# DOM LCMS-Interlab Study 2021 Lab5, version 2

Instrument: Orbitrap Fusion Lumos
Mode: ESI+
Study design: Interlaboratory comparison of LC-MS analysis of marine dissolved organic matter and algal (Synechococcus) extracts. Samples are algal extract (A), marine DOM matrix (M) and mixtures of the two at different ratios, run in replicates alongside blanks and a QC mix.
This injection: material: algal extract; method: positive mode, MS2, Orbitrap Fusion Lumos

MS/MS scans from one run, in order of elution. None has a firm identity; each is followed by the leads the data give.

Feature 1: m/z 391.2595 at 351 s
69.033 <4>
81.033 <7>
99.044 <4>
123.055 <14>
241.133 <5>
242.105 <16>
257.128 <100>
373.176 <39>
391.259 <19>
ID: Ion formula probably C22H35N2O4+. This scan alone may not settle the call. Much of the strong signal is not assigned to this ion.

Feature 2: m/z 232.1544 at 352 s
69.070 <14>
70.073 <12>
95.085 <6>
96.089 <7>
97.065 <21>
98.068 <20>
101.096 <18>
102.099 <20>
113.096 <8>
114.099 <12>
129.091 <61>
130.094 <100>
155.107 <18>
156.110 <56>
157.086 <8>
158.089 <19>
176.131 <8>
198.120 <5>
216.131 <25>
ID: Likely formula C11H18O4 ([M+NH4]+, ion C11H22NO4+). Much of the strong signal is not assigned to this ion.

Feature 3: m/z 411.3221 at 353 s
70.065 <3> C4H8N+
95.085 <5> C7H11+
109.101 <6> C8H13+
111.080 <3> C7H11O+
125.107 <5> C7H13N2+
133.101 <3> C10H13+
139.111 <12> C9H15O+
155.106 <5> C9H15O2+
156.138 <4> C9H18NO+
170.153 <12> C10H20NO+
173.116 <7> C9H17O3+
196.169 <4> C12H22NO+
228.159 <4> C12H22NO3+
238.179 <4> C14H24NO2+
242.175 <8> C13H24NO3+
256.190 <10> C14H26NO3+
297.216 <7> C16H29N2O3+
342.263 <3> C19H36NO4+ (loss of C4H7N)
354.262 <3> C20H36NO4+ (loss of C3H7N)
393.275 <4>
393.310 <5> C23H41N2O3+ (loss of H2O)
411.321 <100> precursor
ID: Ion formula probably C23H43N2O4+. This scan alone may not settle the call. Estimated probability 0.75.

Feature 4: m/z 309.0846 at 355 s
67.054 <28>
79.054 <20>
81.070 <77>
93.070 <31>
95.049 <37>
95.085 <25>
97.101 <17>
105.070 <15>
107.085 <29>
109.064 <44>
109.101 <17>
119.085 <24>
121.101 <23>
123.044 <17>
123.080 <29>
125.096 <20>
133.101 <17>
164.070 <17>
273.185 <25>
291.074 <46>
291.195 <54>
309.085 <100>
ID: Precursor loses H2O to 291.074. By mass alone: 125.096 C8H13O+, 123.080 C8H11O+, 123.044 C7H7O2+, 119.085 C9H11+, 109.064 C7H9O+, 107.085 C8H11+, 105.070 C8H9+, 97.101 C7H13+, 95.085 C7H11+, 95.049 C6H7O+, 93.070 C7H9+, 81.070 C6H9+, 79.054 C6H7+, 67.054 C5H7+.

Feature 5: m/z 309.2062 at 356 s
67.054 <16> C5H7+
79.054 <14> C6H7+
81.070 <59> C6H9+
93.070 <27> C7H9+
95.049 <30> C6H7O+
95.085 <23> C7H11+
107.085 <22> C8H11+
109.065 <35> C7H9O+
109.101 <18> C8H13+
119.085 <18> C9H11+
121.101 <16> C9H13+
123.044 <20> C7H7O2+
123.080 <22> C8H11O+
125.096 <15> C8H13O+
133.101 <14> C10H13+
137.096 <13> C9H13O+
145.101 <14> C11H13+
164.070 <100>
273.185 <22> C18H25O2+ (loss of 2 H2O)
277.105 <12>
291.195 <40> C18H27O3+ (loss of H2O)
309.205 <28> precursor
ID: The ion is C18H29O4+. Estimated probability 1.00.

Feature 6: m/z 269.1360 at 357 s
57.033 <9> C3H5O+
67.054 <16> C5H7+
71.049 <9> C4H7O+
81.070 <23> C6H9+
93.070 <16> C7H9+
95.085 <13> C7H11+
105.070 <8> C8H9+
107.085 <18> C8H11+
109.101 <10> C8H13+
119.085 <13> C9H11+
121.101 <9> C9H13+
123.080 <26> C8H11O+
127.112 <18> C8H15O+
131.085 <9> C10H11+
137.096 <12> C9H13O+
145.101 <10> C11H13+
163.112 <9> C11H15O+
165.091 <15> C10H13O2+
183.101 <42> C10H15O3+ (loss of C2H7NaO2)
233.154 <19>
251.154 <13>
269.136 <100> precursor
ID: Ion formula probably C12H22NaO5+. The call may need more than this one scan. Estimated probability 0.77.

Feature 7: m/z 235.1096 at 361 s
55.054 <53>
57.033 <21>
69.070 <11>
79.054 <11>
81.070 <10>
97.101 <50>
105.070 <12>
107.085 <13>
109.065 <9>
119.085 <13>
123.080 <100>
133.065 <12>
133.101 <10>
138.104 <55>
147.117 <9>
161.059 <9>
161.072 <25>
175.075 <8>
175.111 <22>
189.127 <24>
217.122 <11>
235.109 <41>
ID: By mass alone: 147.117 C11H15+, 133.101 C10H13+, 119.085 C9H11+, 109.065 C7H9O+, 107.085 C8H11+, 105.070 C8H9+, 97.101 C7H13+, 81.070 C6H9+, 79.054 C6H7+, 69.070 C5H9+, 57.033 C3H5O+, 55.054 C4H7+. Candidate ion formulas, none certain: C10H20O4P+, score 0.23; C12H20KO2+, score 0.10.

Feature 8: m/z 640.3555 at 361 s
136.061 <71> C5H6N5+
386.255 <4> C21H32N5O2+
478.302 <100> C24H40N5O5+
640.354 <75> precursor
ID: Ion formula probably C30H50N5O10+. Estimated probability 0.51.

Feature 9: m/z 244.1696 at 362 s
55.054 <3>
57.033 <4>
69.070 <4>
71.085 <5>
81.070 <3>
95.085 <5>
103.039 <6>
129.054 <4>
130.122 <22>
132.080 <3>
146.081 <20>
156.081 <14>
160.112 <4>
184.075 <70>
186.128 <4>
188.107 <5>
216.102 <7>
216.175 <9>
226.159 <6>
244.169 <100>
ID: Precursor loses CO to 216.175. By mass alone: 160.112 C11H14N+, 156.081 C11H10N+, 95.085 C7H11+, 71.085 C5H11+, 69.070 C5H9+, 57.033 C3H5O+.

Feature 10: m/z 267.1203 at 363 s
81.070 <11> C6H9+
93.070 <7> C7H9+
95.085 <8> C7H11+
99.044 <7> C5H7O2+
105.070 <6> C8H9+
107.085 <12> C8H11+
109.101 <7> C8H13+
119.085 <10> C9H11+
121.065 <9> C8H9O+
123.080 <7> C8H11O+
133.101 <7> C10H13+
149.096 <7> C10H13O+
161.096 <7> C11H13O+
165.091 <7> C10H13O2+
165.139 <25>
189.127 <7>
193.086 <9> C11H13O3+ (loss of CH7NaO2)
209.117 <7> C12H17O3+ (loss of H3NaO2)
231.138 <8>
249.148 <15>
249.232 <50>
267.120 <100> precursor
ID: The ion is C12H20NaO5+. Another ion of the same compound would help confirm this. Estimated probability 0.97.

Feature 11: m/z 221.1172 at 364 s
81.070 <10> C6H9+
85.028 <56> C4H5O2+
91.054 <12> C7H7+
93.070 <26> C7H9+
95.085 <30> C7H11+
105.070 <17> C8H9+
107.085 <11> C8H11+
109.065 <10> C7H9O+
119.085 <17> C9H11+
121.064 <77> C8H9O+
123.080 <11> C8H11O+ (loss of C5H6O2)
133.101 <29> C10H13+ (loss of C3H4O3)
135.080 <16> C9H11O+ (loss of C4H6O2)
137.096 <57> C9H13O+ (loss of C4H4O2)
147.080 <9> C10H11O+ (loss of C3H6O2)
161.096 <59> C11H13O+ (loss of C2H4O2)
163.075 <37> C10H11O2+ (loss of C3H6O)
175.111 <15> C12H15O+ (loss of CH2O2)
179.106 <69> C11H15O2+ (loss of C2H2O)
203.106 <40> C13H15O2+ (loss of H2O)
204.174 <94>
221.117 <100> precursor
ID: The ion is C13H17O3+. Estimated probability 1.00.
Structure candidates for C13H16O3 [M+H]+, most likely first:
- 34% CC(=O)C=CC12OC1(C)C=CC(=O)C2(C)C
- 66% other

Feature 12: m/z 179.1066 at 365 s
55.934 <50>
67.054 <18> C5H7+
79.054 <15> C6H7+
81.070 <17> C6H9+ (loss of C5H6O2)
91.054 <31> C7H7+ (loss of C4H8O2)
93.070 <19> C7H9+ (loss of C4H6O2)
95.049 <22> C6H7O+ (loss of C5H8O)
95.085 <14> C7H11+ (loss of C4H4O2)
105.070 <41> C8H9+ (loss of C3H6O2)
107.085 <18> C8H11+ (loss of C3H4O2)
109.065 <18> C7H9O+ (loss of C4H6O)
114.971 <83>
119.085 <29> C9H11+ (loss of C2H4O2)
121.064 <13> C8H9O+ (loss of C3H6O)
127.980 <15>
133.101 <64> C10H13+ (loss of CH2O2)
137.059 <13> C8H9O2+ (loss of C3H6)
137.096 <30> C9H13O+ (loss of C2H2O)
151.075 <12> C9H11O2+ (loss of C2H4)
152.107 <54>
161.096 <43> C11H13O+ (loss of H2O)
179.106 <100> precursor
ID: The ion is C11H15O2+. May be an in-source fragment. Estimated probability 1.00.

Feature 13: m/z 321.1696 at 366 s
81.069 <6> C6H9+
93.069 <6> C7H9+
95.049 <6> C6H7O+
107.085 <6> C8H11+
123.080 <5> C8H11O+
145.101 <6> C11H13+
149.096 <6> C10H13O+
151.075 <12> C9H11O2+
173.096 <5> C12H13O+
177.091 <6> C11H13O2+
179.070 <9> C10H11O3+
189.127 <9> C13H17O+
207.065 <8> C11H11O4+
207.137 <8> C13H19O2+
235.132 <8> C14H19O3+ (loss of C4H6O2)
243.137 <6> C16H19O2+ (loss of C2H6O3)
247.096 <5> C14H15O4+ (loss of C4H10O)
263.127 <5> C15H19O4+ (loss of C3H6O)
285.148 <8> C18H21O3+ (loss of 2 H2O)
289.198 <30>
303.158 <16> C18H23O4+ (loss of H2O)
321.168 <100> precursor
ID: The ion is C18H25O5+. Estimated probability 0.99.

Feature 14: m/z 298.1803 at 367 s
70.065 <1> C4H8N+
79.054 <2> C6H7+
93.070 <2> C7H9+
103.054 <4> C8H7+
105.070 <3> C8H9+
107.049 <5> C7H7O+
131.049 <5> C9H7O+
142.159 <1>
150.127 <12> C10H16N+
187.005 <3>
211.135 <1>
224.092 <1>
225.021 <2>
243.031 <1>
254.190 <2> C18H24N+ (loss of CO2)
255.125 <1>
257.048 <2>
257.096 <1>
261.042 <7>
275.057 <8>
280.191 <1>
298.180 <100> precursor
ID: Ion formula probably C19H24NO2+. Estimated probability 0.68.

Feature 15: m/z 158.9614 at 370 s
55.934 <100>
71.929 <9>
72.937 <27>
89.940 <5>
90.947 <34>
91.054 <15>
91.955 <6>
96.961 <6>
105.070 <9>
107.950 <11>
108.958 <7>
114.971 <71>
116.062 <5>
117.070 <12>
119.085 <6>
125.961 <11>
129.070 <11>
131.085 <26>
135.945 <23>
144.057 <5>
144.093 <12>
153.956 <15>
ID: Likely inorganic or metal-containing ion. Estimated probability 0.80.

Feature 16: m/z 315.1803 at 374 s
67.054 <27> C5H7+
81.070 <18> C6H9+
83.049 <21> C5H7O+
93.070 <20> C7H9+
107.085 <17> C8H11+
109.101 <24> C8H13+
111.044 <96> C6H7O2+
111.080 <29> C7H11O+
115.039 <14> C5H7O3+
121.101 <27> C9H13+
125.060 <13> C7H9O2+
131.085 <14> C10H11+
135.117 <38> C10H15+
145.101 <21> C11H13+
153.127 <48> C10H17O+
163.111 <79> C11H15O+
173.096 <22> C12H13O+
181.122 <99> C11H17O2+
191.106 <79>
209.117 <47> C12H17O3+
227.128 <100> C12H19O4+ (loss of C4H8O2)
315.179 <42> precursor
ID: Ion formula probably C16H27O6+. Estimated probability 0.77.

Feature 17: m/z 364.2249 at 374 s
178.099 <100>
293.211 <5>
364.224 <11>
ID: Candidate ion formulas, none certain: C17H35NO5P+, score 0.10.

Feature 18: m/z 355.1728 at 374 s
67.054 <2> C5H7+
81.070 <2> C6H9+
91.057 <3>
95.085 <2> C7H11+
97.065 <2> C6H9O+
101.059 <3> C5H9O2+
109.065 <2> C7H9O+
109.101 <4> C8H13+
119.085 <2> C9H11+
123.080 <2> C8H11O+
125.096 <2> C8H13O+
137.060 <2> C8H9O2+
151.075 <2> C9H11O2+
200.894 <2>
218.904 <3>
285.009 <2>
308.900 <15>
309.900 <2>
319.209 <2>
331.916 <2>
337.220 <4>
355.173 <100> precursor
ID: Ion formula probably C16H28NaO7+. The call may need more than this one scan. Estimated probability 0.63.

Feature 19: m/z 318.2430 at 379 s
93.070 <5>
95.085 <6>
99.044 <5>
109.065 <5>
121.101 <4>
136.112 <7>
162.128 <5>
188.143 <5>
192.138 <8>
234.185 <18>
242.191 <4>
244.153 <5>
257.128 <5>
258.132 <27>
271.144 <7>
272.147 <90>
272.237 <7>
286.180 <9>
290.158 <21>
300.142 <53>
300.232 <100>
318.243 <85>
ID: Likely formula C20H31NO2 ([M+H]+, ion C20H32NO2+).

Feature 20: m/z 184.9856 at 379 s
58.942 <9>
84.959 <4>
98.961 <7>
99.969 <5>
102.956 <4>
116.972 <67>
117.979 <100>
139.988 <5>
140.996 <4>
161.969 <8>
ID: Likely inorganic or metal-containing ion. Estimated probability 0.80.

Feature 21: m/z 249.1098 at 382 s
81.070 <13> C6H9+
91.054 <9> C7H7+
93.070 <15> C7H9+
95.049 <17> C6H7O+
95.085 <10> C7H11+
105.070 <11> C8H9+
107.085 <12> C8H11+
109.065 <10> C7H9O+
119.085 <15> C9H11+
121.101 <10> C9H13+
123.080 <11> C8H11O+
133.101 <11> C10H13+
135.080 <10> C9H11O+
143.085 <10> C11H11+
145.101 <14> C11H13+
161.096 <14> C11H13O+ (loss of CH5NaO3)
171.117 <9>
189.091 <12> C12H13O2+ (loss of H5NaO2)
189.127 <15>
203.143 <9>
231.138 <20>
249.110 <100> precursor
ID: Likely formula C12H18O4 ([M+Na]+, ion C12H18NaO4+). This scan alone may not settle the call. Estimated probability 0.87.

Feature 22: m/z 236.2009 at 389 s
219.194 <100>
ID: Ion formula probably C15H26NO+. Much of the strong signal is not assigned to this ion.
